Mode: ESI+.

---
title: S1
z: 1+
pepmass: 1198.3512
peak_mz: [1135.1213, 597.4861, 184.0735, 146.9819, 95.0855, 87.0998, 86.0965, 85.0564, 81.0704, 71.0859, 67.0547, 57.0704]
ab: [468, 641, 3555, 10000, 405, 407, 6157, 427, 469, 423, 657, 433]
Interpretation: Small ions: 86.0965 C5H12N+, 67.0547 C5H7+. RT = 8.4 min

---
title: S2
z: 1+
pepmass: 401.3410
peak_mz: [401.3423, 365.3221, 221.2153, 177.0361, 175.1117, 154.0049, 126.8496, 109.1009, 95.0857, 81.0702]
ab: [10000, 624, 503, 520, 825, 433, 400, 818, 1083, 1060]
annotation: ["precursor", null, null, null, "C12H15O+", null, null, "C8H13+", "C7H11+", "C6H9+"]
Interpretation: [M+H]+ of C27H44O2, probably 7-Oxocholesterol, CC(C)CCCC(C)C1CCC2C3C(=O)C=C4CC(O)CCC4(C)C3CCC12C. Likely class: Steroids and steroid derivatives. RT = 8.8 min.
Possible structures for C27H44O2 [M+H]+ (probability): 74% 7-Oxocholesterol, CC(C)CCCC(C)C1CCC2C3C(=O)C=C4CC(O)CCC4(C)C3CCC12C; 5% CC(C)CCCC(C)C1CCC2C3C(C=O)=C4CC(O)CCC4(C)C3CCC12C; 4% CCCCCCCCC1CCC2C3C(=O)C=C4CC(O)CCC4(C)C3CCC12C; 3% CC(C)CCCC(C)C1CCC2C3CCC45OC4C(=O)CCC5(C)C3CCC12C; 14% none of these

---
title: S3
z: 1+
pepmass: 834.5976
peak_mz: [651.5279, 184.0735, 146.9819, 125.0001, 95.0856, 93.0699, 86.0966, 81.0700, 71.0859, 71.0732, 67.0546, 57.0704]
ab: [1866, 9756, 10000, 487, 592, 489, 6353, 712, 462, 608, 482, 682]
annotation: [null, "C5H15NO4P+", null, "C2H6O4P+", "C7H11+", "C7H9+", "C5H12N+", "C6H9+", "C5H11+", null, "C5H7+", "C4H9+"]
Interpretation: The ion is C48H85NO8P+. Likely class: Glycerophospholipids. RT = 9.3 min
